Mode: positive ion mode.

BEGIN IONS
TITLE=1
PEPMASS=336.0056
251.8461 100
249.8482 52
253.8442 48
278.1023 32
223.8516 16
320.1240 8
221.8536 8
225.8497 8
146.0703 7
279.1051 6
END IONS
Reads as inorganic or metal-containing ion. A better scan would help confirm this. Observed at 319 s.

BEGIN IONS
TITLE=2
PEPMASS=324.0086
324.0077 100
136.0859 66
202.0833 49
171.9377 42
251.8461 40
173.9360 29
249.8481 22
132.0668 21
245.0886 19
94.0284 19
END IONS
Ion C11H11BrN5O2+, likely [M+H]+ of C11H10BrN5O2; structure open. Observed at 320 s.

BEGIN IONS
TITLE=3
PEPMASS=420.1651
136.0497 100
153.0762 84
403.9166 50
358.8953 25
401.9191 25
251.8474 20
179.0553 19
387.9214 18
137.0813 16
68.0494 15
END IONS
By mass alone: 68.0494 C4H6N+. Observed at 321 s.

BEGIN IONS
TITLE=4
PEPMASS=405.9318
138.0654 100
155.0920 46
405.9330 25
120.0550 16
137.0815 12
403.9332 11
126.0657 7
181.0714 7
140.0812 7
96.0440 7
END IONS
By mass alone: 155.0920 C6H11N4O+, 140.0812 C6H10N3O+, 138.0654 C6H8N3O+, 126.0657 C5H8N3O+, 120.0550 C6H6N3+. Observed at 323 s.

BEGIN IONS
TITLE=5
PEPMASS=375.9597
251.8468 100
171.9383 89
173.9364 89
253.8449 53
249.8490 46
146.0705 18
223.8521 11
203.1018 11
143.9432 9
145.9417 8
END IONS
Reads as inorganic or metal-containing ion. Observed at 323 s.

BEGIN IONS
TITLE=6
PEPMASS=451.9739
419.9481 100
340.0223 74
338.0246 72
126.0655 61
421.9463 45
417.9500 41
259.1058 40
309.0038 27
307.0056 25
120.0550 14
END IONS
Precursor loses CH4O to 419.9481. By mass alone: 126.0655 C5H8N3O+, 120.0550 C6H6N3+. Observed at 324 s.

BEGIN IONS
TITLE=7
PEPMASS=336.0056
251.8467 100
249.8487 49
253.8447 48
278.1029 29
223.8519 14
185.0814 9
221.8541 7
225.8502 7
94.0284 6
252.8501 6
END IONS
Reads as inorganic or metal-containing ion. A better scan would help confirm this. Observed at 324 s.

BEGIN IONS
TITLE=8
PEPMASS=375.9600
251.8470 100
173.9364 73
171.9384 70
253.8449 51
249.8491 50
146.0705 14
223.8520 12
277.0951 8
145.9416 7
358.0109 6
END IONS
Reads as inorganic or metal-containing ion. Observed at 324 s.

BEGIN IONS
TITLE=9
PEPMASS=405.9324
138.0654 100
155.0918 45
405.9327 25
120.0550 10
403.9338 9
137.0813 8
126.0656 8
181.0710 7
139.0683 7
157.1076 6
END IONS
By mass alone: 157.1076 C6H13N4O+, 155.0918 C6H11N4O+, 138.0654 C6H8N3O+, 126.0656 C5H8N3O+, 120.0550 C6H6N3+. Observed at 324 s.

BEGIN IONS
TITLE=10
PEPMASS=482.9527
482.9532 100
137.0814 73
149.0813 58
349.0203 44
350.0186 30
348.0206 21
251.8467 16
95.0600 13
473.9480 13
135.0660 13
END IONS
By mass alone: 135.0660 C6H7N4+, 95.0600 C5H7N2+. Formula candidates: C10H14KN4O10P2S+ (62% of fragment height). If right, neutral C10H14N4O10P2S, [M+K]+. Observed at 325 s.

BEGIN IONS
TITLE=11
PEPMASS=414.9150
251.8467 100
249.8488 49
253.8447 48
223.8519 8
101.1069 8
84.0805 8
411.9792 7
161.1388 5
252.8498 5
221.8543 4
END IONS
Reads as inorganic or metal-containing ion. Observed at 325 s.

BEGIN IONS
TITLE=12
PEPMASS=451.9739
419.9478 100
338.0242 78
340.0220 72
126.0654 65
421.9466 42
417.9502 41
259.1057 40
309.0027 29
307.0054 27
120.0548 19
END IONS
Precursor loses CH4O to 419.9478. By mass alone: 126.0654 C5H8N3O+, 120.0548 C6H6N3+. Observed at 325 s.

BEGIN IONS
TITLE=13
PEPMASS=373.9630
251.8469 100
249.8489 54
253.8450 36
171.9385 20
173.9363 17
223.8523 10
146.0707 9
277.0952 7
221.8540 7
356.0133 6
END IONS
Reads as inorganic or metal-containing ion. Observed at 327 s.

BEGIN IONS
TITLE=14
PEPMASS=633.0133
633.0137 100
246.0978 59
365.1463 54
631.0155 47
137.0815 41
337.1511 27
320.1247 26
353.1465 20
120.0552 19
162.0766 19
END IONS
By mass alone: 120.0552 C6H6N3+. Observed at 327 s.

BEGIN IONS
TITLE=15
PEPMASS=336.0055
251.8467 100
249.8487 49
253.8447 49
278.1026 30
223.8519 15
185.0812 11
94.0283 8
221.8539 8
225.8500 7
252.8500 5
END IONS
Reads as inorganic or metal-containing ion. A better scan would help confirm this. Observed at 327 s.

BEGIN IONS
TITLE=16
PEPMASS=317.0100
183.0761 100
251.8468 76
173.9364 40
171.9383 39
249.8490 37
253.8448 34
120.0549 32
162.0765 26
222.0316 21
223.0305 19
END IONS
No confident match or formula. Observed at 328 s.

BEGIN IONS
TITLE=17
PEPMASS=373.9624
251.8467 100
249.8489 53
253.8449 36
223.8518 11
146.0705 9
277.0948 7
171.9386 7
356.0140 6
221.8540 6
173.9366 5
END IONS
Reads as inorganic or metal-containing ion. Observed at 328 s.

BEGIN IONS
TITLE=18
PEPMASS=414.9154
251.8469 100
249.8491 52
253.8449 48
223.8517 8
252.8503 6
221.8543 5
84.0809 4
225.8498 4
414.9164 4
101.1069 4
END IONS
Reads as inorganic or metal-containing ion. Observed at 328 s.

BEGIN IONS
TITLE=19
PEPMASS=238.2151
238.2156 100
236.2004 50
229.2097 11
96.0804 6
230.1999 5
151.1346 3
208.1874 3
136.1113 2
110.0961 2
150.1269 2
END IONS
Best ion formula, uncertain: C15H28NO+. A better scan would help confirm this. Observed at 328 s.

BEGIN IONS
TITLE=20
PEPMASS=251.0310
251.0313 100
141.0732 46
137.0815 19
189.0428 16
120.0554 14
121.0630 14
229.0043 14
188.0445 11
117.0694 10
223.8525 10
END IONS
By mass alone: 120.0554 C6H6N3+. Observed at 328 s.

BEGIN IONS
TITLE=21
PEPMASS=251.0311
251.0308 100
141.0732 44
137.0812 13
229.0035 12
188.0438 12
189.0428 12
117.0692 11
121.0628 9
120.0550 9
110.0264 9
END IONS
By mass alone: 120.0550 C6H6N3+. Observed at 329 s.

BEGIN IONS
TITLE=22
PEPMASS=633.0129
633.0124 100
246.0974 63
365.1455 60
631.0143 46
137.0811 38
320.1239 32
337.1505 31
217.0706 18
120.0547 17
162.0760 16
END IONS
By mass alone: 162.0760 C6H12NO4+, 120.0547 C6H6N3+. Observed at 330 s.

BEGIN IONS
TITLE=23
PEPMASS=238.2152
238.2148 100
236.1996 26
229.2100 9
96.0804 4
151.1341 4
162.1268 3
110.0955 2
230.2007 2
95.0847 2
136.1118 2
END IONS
Best ion formula, uncertain: C15H28NO+. A better scan would help confirm this. Observed at 330 s.

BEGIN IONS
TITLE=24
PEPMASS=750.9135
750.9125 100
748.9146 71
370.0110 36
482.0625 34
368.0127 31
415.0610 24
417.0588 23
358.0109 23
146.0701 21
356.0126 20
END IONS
Unassigned. Observed at 330 s.

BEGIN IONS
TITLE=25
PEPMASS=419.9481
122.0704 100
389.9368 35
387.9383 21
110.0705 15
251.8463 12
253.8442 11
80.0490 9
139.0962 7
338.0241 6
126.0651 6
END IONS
Precursor loses CH2O to 389.9368. By mass alone: 122.0704 C6H8N3+, 110.0705 C5H8N3+, 80.0490 C5H6N+. Often a marker: 110.0705 (histidine immonium); isomers are possible. Observed at 330 s.

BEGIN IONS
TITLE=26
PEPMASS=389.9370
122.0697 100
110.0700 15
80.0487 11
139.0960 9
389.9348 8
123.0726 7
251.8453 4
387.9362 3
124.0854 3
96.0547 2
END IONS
Reads as inorganic or metal-containing ion. A better scan would help confirm this. Observed at 331 s.

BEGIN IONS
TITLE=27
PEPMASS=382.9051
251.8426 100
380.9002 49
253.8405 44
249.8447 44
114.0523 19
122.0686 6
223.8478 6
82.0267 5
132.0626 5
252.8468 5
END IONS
Reads as inorganic or metal-containing ion. Observed at 333 s.

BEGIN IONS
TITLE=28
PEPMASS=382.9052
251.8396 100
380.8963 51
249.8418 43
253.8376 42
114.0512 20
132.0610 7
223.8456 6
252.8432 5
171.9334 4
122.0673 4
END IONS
Reads as inorganic or metal-containing ion. Observed at 335 s.

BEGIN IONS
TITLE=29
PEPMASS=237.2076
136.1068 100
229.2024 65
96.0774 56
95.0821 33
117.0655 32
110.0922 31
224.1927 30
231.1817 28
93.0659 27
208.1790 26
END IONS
Not annotated. Observed at 336 s.

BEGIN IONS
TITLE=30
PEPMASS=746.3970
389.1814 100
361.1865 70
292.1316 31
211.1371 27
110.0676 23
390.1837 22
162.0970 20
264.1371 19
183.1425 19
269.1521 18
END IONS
Ion C38H52N9O7+, likely [M+H]+ of C38H51N9O7; structure open. A better scan would help confirm this. Observed at 346 s.
Ranked candidates for C38H51N9O7 [M+H]+: CC(C)CC1NC(=O)C2CCCN2C(=O)C(Cc2cnc[nH]2)NC(=O)CNC(=O)C2CCCN2C(=O)C2CCCN2C(=O)C(Cc2ccccc2)NC1=O, p=39%; CCC(C)C1NC(=O)C2CCCN2C(=O)C(Cc2c[nH]cn2)NC(=O)CNC(=O)C2CCCN2C(=O)C2CCCN2C(=O)C(Cc2ccccc2)NC1=O (in silico), p=4%; none of these, p=57%

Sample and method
Species: Stylissa (sponge)
Study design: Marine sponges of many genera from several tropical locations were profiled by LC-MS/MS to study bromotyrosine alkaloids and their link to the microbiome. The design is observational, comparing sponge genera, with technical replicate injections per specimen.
Sample metadata: extract: dichloromethane-methanol (1:1); method: C18 reversed phase, positive ESI, Bruker ImpactII Qq-TOF; setting: Guam; material: frozen sponge tissue
Project: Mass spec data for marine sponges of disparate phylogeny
Keywords: Marine sponge, Natural products
